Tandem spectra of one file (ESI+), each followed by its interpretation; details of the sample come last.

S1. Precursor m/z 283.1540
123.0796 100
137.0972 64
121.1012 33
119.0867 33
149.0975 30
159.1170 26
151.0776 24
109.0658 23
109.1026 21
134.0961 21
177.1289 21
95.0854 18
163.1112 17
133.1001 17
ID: The ion is C15H23O5+. This scan alone may not settle the call. Retention time: 11.0 min.

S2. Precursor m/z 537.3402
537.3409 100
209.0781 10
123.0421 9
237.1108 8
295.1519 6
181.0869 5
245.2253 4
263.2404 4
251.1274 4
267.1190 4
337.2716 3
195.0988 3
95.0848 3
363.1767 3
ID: Best ion formula, uncertain: C28H50NaO8+. This ion alone may not settle the call. (p = 0.69). Retention time: 7.2 min.
Fragment ions: 537.3409 precursor; 363.1767 C18H28NaO6+; 337.2716 C19H38NaO3+; 295.1519 C14H24NaO5+; 267.1190 C12H20NaO5+; 251.1274 C14H19O4+; 237.1108 C11H18NaO4+; 209.0781 C9H14NaO4+; 195.0988 C9H16NaO3+; 181.0869 C10H13O3+; 95.0848 C7H11+

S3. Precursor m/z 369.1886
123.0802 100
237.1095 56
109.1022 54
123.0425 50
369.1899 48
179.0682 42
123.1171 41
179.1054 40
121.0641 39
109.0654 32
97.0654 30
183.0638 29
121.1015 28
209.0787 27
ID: Best ion formula, uncertain: C17H30NaO7+. This ion alone may not settle the call. (p = 0.64). Retention time: 11.0 min.
Fragment ions: 369.1899 precursor; 237.1095 C11H18NaO4+; 209.0787 C9H14NaO4+; 183.0638 C7H12NaO4+; 179.0682 C8H12NaO3+; 123.1171 C9H15+; 121.1015 C9H13+; 121.0641 C8H9O+; 109.0654 C7H9O+; 97.0654 C6H9O+

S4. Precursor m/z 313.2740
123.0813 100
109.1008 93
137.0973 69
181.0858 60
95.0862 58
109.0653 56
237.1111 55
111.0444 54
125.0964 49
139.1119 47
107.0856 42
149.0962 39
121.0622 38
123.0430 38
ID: The ion is C19H37O3+. This scan alone may not settle the call. Retention time: 10.5 min.

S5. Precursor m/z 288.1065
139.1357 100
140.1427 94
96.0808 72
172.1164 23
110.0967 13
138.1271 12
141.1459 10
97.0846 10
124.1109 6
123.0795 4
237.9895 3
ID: By mass alone: 110.0967 C7H12N+, 96.0808 C6H10N+. Ranked ion formulas (unconfirmed): C16H18NO2S+, score 0.29. Retention time: 6.7 min.

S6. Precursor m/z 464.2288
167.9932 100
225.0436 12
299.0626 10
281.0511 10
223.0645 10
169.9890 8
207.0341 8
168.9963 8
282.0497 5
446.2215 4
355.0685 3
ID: Reads as siloxane background ion. (p = 0.95). Retention time: 8.2 min.

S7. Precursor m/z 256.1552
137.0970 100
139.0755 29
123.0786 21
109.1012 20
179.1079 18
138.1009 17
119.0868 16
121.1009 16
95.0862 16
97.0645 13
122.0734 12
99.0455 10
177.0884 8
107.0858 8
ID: Best ion formula, uncertain: C13H22NO4+. This scan alone may not settle the call. (p = 0.77). Retention time: 12.0 min.
Fragment ions: 139.0755 C8H11O2+; 137.0970 C9H13O+; 122.0734 C8H10O+•; 121.1009 C9H13+; 109.1012 C8H13+; 107.0858 C8H11+; 97.0645 C6H9O+; 95.0862 C7H11+

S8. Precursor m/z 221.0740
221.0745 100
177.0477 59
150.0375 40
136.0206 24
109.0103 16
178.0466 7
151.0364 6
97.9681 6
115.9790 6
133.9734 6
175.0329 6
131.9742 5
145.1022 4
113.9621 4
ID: [M+H]+ of C11H12N2OS; best candidate, uncertain: 2-(4-Morpholinyl)benzothiazole, c1ccc2sc(N3CCOCC3)nc2c1. Class: Benzothiazoles. This scan alone may not settle the call. (p = 0.52). Retention time: 13.5 min.
Possible structures for C11H12N2OS [M+H]+ (probability): 2-(4-Morpholinyl)benzothiazole, c1ccc2sc(N3CCOCC3)nc2c1, p=0.52; none of these, p=0.48
Fragment ions: 221.0745 precursor; 177.0477 C9H9N2S+; 175.0329 C9H7N2S+; 150.0375 C8H8NS+; 145.1022 C11H13+; 136.0206 C7H6NS+; 109.0103 C6H5S+

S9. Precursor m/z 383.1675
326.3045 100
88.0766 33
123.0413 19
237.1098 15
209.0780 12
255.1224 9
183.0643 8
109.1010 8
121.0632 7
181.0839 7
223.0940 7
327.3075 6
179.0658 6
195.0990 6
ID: Mass differences fit C6H10O4 to 237.1098. By mass alone: 109.1010 C8H13+. Retention time: 8.9 min.

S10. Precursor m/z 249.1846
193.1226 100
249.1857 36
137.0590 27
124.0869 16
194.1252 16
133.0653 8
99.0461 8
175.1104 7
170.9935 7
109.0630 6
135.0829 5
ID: Best ion formula, uncertain: C16H25O2+. This spectrum alone may not be enough to confirm it. (p = 0.58). Retention time: 7.0 min.
Possible structures for C16H24O2 [M+H]+ (probability): 3',5'-Bis(tert-butyl)-4'-hydroxyacetophenone, CC(=O)c1cc(C(C)(C)C)c(O)c(C(C)(C)C)c1, p=0.23; none of these, p=0.77
Fragment ions: 249.1857 precursor; 193.1226 C12H17O2+; 137.0590 C8H9O2+; 133.0653 C9H9O+

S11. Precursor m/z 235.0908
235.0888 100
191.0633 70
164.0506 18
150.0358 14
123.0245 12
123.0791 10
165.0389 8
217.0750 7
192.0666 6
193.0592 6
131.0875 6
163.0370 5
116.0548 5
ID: C12H15N2OS+; most likely C12H14N2OS as [M+H]+. No structure assigned. (p = 0.81). Retention time: 5.9 min.
Fragment ions: 235.0888 precursor; 191.0633 C10H11N2S+

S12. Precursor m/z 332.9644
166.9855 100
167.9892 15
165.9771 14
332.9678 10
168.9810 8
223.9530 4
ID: Reads as inorganic or metal-containing ion. (p = 0.80). Retention time: 4.5 min.

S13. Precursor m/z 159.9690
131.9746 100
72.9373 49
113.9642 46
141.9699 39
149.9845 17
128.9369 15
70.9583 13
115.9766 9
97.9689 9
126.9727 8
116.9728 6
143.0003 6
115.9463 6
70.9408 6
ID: Reads as inorganic or metal-containing ion. (p = 0.65). Retention time: 13.3 min.

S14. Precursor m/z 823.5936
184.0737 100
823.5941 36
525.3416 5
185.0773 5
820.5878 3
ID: Likely the lipid PC 38:6 (C46H80NO8P, [M+NH4]+). (p = 0.82). Retention time: 9.5 min.
Fragment ions: 823.5941 precursor; 184.0737 C5H15NO4P+

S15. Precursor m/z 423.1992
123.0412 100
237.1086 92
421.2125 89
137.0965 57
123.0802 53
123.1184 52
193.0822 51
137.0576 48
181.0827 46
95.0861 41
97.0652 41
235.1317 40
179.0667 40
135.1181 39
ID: Best ion formula, uncertain: C20H32NaO8+. This spectrum alone may not be enough to confirm it. (p = 0.53). Retention time: 10.9 min.
Fragment ions: 237.1086 C11H18NaO4+; 181.0827 C8H14NaO3+; 137.0965 C9H13O+; 137.0576 C6H10NaO2+; 97.0652 C6H9O+; 95.0861 C7H11+

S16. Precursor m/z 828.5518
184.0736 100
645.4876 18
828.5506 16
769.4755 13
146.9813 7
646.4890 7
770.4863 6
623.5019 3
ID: Best ion formula, uncertain: C46H80NNaO8P+. Class: Glycerophospholipids. (p = 0.89). Retention time: 7.8 min.
Fragment ions: 828.5506 precursor; 769.4755 C43H71NaO8P+; 146.9813 C2H5NaO4P+

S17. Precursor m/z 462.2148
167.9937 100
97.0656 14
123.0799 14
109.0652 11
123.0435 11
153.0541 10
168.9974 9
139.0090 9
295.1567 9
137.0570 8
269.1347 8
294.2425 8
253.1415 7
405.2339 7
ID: By mass alone: 109.0652 C7H9O+, 97.0656 C6H9O+. Retention time: 7.9 min.

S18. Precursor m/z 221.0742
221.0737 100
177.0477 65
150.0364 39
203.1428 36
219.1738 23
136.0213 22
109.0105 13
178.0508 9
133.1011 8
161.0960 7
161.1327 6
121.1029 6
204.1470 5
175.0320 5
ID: [M+H]+ of C11H12N2OS, probably 2-(4-Morpholinyl)benzothiazole, c1ccc2sc(N3CCOCC3)nc2c1. Class: Benzothiazoles. (p = 0.81). Retention time: 5.1 min.
Possible structures for C11H12N2OS [M+H]+ (probability): 2-(4-Morpholinyl)benzothiazole, c1ccc2sc(N3CCOCC3)nc2c1, p=0.81; none of these, p=0.19
Fragment ions: 221.0737 precursor; 177.0477 C9H9N2S+; 175.0320 C9H7N2S+; 161.0960 C11H13O+; 150.0364 C8H8NS+; 136.0213 C7H6NS+ (piece *c1nc2ccccc2s1); 133.1011 C10H13+; 109.0105 C6H5S+

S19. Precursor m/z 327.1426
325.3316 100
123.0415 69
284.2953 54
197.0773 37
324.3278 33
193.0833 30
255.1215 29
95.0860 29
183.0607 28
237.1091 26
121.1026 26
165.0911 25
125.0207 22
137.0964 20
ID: Best ion formula, uncertain: C14H24NaO7+. Retention time: 9.7 min.

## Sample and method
Source given for the study: food metagenome
Acquired on: maXis
Preparation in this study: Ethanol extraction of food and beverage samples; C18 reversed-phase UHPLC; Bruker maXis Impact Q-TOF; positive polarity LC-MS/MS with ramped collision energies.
Run details: method: C18 RP-UHPLC, Bruker maXis Impact Q-TOF, positive mode LC-MS/MS; material: food and beverage; extract: ethanol
Dataset: Global Foodomics dataset 3500
MassIVE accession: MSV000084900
